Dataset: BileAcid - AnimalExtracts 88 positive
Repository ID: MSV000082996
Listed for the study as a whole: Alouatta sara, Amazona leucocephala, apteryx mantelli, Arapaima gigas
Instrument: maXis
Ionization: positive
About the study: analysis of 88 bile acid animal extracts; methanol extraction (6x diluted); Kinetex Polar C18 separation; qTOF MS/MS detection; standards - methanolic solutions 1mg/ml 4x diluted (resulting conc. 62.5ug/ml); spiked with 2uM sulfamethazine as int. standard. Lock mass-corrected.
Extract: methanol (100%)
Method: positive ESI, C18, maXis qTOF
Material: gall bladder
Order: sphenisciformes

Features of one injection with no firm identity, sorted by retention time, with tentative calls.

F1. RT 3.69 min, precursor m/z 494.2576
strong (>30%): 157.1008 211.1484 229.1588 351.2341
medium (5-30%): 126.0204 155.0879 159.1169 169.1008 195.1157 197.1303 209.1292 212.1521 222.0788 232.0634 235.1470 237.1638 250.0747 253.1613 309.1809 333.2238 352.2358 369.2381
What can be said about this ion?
Small ions: 169.1008 C13H13+, 159.1169 C12H15+, 157.1008 C12H13+.

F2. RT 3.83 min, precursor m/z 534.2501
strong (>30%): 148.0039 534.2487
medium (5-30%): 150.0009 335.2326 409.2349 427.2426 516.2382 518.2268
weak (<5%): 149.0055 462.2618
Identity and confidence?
Peaks explained: 516.2382 C26H39NNaO6S+, 148.0039 C2H7NNaO3S+. C26H41NNaO7S+; most likely C26H41NO7S as [M+Na]+. No structure assigned. Likely class: Steroids and steroid derivatives. (p = 0.71)

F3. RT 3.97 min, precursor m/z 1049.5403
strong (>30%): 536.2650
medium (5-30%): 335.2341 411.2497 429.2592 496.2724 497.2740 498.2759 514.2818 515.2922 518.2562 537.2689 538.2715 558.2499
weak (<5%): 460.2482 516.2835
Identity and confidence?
Composition C52H86N2NaO14S2+; not identified further. Some main peaks are unassigned, so the spectrum may be mixed.

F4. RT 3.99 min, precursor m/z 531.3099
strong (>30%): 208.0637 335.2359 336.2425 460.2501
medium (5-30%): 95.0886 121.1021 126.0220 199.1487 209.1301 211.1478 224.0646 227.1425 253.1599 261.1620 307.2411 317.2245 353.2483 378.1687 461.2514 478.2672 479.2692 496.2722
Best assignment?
Best ion formula, uncertain: C26H47N2O7S+. This ion alone may not settle the call. (p = 0.88)

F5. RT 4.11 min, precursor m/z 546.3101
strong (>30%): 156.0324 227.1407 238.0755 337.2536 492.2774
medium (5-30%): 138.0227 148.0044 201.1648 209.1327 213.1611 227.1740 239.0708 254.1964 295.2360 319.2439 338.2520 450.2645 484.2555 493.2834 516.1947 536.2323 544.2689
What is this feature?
Fragment formulas: 492.2774 C27H42NO5S+, 338.2520 C16H36NO6+, 319.2439 C21H35S+, 156.0324 C3H10NO4S+. C27H48NO8S+; most likely C27H47NO8S as [M+H]+. No structure assigned.

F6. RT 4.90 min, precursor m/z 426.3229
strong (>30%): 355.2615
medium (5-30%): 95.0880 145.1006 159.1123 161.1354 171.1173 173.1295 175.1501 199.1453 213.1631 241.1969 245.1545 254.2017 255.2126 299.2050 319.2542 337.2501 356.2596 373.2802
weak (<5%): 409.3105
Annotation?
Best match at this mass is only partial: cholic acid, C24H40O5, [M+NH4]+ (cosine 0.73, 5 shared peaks). Small ions: 159.1123 C7H15N2O2+, 145.1006 C11H13+.

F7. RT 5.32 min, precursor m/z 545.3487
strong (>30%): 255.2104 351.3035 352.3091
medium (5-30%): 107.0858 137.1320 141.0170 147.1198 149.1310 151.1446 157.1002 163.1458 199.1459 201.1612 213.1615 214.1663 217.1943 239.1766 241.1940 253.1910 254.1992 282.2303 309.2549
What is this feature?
Small ions: 137.1320 C10H17+, 107.0858 C8H11+.

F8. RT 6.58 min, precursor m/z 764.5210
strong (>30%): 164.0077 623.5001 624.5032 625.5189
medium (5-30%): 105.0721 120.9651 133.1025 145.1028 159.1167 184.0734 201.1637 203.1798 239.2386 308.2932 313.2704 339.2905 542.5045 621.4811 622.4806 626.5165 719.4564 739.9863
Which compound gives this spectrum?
Fragments: 625.5189 C41H69O4+, 184.0734 C5H15NO4P+. Best ion formula, uncertain: C43H75NO8P+.

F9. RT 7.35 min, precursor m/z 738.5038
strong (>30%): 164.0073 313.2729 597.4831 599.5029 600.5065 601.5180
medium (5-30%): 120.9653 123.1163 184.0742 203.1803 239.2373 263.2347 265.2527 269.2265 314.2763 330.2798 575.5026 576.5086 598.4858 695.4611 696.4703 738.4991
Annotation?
Fragments: 695.4611 C37H69NaO8P+, 575.5026 C37H67O4+, 313.2729 C19H37O3+, 265.2527 C18H33O+, 239.2373 C16H31O+, 164.0073 C2H8NNaO4P+. Best ion formula, uncertain: C39H74NNaO8P+. Likely class: Glycerophospholipids. (p = 0.86)

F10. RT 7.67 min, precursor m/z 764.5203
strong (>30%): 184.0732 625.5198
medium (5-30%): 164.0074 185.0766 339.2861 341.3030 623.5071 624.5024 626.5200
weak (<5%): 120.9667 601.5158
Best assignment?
Fragments: 625.5198 C41H69O4+, 184.0732 C5H15NO4P+. Best ion formula, uncertain: C43H75NO8P+. Likely class: Glycerophospholipids. (p = 0.90)

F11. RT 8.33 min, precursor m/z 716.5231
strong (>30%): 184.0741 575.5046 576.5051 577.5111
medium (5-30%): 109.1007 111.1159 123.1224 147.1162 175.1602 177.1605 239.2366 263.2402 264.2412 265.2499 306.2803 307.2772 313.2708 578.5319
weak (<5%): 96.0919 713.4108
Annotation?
Composition C39H75NO8P+; not identified further. This scan alone may not settle the call.

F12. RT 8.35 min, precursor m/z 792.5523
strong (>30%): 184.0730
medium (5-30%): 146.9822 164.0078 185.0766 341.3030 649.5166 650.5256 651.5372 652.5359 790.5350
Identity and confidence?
Composition C45H79NO8P+; not identified further. Likely class: Glycerophospholipids. This scan alone may not settle the call. (p = 0.98)

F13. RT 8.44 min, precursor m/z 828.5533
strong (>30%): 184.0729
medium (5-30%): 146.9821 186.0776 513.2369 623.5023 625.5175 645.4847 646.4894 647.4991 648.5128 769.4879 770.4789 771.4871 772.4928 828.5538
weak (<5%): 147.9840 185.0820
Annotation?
Peaks explained: 772.4928 C44H71NO8P+, 647.4991 C36H72O7P+, 184.0729 C5H15NO4P+. C48H79NO8P+; most likely C48H78NO8P as [M+H]+. No structure assigned. Likely class: Glycerophospholipids. (p = 0.81)

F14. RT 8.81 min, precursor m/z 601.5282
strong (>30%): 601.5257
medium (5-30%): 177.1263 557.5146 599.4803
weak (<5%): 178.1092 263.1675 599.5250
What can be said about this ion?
C36H70N2NaO3+; most likely C36H70N2O3 as [M+Na]+. No structure assigned. This ion alone may not settle the call. (p = 0.81)

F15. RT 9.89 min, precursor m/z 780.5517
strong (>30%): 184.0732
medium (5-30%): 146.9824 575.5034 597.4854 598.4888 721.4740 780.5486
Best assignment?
Fragment formulas: 721.4740 C39H71NaO8P+, 575.5034 C37H67O4+, 146.9824 C2H5NaO4P+. Best ion formula, uncertain: C42H80NNaO8P+. Likely class: Glycerophospholipids. (p = 0.62)
